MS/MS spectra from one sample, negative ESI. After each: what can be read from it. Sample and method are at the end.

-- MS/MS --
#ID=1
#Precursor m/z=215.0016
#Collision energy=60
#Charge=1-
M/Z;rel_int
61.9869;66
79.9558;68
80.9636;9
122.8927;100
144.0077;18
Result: Likely inorganic or metal-containing ion. The spectrum may be mixed. tR 178 s.

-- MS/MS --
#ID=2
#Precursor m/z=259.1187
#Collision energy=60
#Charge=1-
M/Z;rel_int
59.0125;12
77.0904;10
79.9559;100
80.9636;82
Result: Ion formula probably C12H19O6-. This scan alone may not settle the call. Much of the strong signal is not assigned to this ion. The spectrum may be mixed. tR 191 s.

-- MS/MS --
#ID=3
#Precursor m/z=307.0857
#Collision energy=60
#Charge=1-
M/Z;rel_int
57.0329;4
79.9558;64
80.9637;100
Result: Composition C12H19O7S-; not identified further. This scan alone may not settle the call. Much of the strong signal is not assigned to this ion. tR 174 s.

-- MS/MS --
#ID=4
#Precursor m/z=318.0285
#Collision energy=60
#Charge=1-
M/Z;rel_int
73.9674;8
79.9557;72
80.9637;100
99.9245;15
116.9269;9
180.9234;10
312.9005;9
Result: Likely inorganic or metal-containing ion. tR 180 s.

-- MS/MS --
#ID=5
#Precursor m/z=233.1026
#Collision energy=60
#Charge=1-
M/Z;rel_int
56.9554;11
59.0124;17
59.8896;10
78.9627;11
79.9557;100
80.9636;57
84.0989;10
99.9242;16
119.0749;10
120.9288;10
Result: Likely inorganic or metal-containing ion. This scan alone may not settle the call. tR 180 s.

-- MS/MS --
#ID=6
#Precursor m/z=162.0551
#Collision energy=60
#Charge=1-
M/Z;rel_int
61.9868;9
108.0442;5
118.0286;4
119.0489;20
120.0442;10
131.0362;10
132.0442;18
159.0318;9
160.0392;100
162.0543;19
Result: Mass differences fit CH2O to 132.0442, C2H2O to 120.0442, HNCO to 119.0489. tR 195 s.

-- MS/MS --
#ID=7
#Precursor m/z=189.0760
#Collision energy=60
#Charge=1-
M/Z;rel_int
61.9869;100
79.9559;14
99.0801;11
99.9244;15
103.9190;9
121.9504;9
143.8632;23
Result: Likely inorganic or metal-containing ion. tR 182 s.

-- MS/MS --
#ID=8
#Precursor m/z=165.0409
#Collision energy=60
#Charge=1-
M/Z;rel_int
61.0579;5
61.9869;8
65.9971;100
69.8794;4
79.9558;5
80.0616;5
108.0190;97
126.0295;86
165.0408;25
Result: Composition C6H5N4O2-; not identified further. tR 174 s.

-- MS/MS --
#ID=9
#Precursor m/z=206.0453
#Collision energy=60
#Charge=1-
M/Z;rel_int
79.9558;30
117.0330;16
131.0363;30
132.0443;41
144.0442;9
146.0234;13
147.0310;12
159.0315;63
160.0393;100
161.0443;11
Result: Ion formula probably C10H8NO4-. tR 183 s.

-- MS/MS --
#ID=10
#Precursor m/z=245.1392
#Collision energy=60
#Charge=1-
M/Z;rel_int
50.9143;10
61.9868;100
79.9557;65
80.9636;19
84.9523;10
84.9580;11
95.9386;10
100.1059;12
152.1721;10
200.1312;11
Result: Ion formula probably C12H21O5-. Much of the strong signal is not assigned to this ion. tR 189 s.

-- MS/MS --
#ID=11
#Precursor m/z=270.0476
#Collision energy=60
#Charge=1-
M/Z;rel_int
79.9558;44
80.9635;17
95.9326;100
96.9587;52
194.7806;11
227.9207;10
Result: Likely inorganic or metal-containing ion. tR 176 s.

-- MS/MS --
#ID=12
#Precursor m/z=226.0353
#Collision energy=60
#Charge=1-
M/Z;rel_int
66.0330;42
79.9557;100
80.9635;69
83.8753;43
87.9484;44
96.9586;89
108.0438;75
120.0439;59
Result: Likely inorganic or metal-containing ion. tR 174 s.

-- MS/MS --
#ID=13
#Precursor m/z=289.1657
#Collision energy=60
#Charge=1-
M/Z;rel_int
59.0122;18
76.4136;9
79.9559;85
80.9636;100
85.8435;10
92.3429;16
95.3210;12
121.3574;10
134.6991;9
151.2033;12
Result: Ion formula probably C14H25O6-. This scan alone may not settle the call. Much of the strong signal is not assigned to this ion. tR 187 s.

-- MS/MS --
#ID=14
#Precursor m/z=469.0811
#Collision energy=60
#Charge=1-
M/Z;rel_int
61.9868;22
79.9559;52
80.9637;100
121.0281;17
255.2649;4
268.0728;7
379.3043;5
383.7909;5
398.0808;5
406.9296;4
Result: Likely inorganic or metal-containing ion. tR 193 s.

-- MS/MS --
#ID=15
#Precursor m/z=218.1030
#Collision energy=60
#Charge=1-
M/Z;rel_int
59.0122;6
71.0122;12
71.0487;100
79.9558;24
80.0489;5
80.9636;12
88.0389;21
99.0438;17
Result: Tentatively pantothenic acid, CC(C)(CO)C(O)C(=O)NCCC(=O)O (C9H17NO5, [M-H]-). Much of the strong signal is not assigned to this ion. tR 178 s.

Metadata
Source: Rattus norvegicus
Mass spectrometer: Thermo Q Exactive Orbitrap
Preparation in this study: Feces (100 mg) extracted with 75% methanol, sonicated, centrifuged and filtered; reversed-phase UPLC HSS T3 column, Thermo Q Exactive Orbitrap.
Time: 2 weeks
Material: feces
Dose: 0.315 g/kg body weight
Treatment: Rhododendron molle extract
Health: CCl4-induced liver fibrosis
Study: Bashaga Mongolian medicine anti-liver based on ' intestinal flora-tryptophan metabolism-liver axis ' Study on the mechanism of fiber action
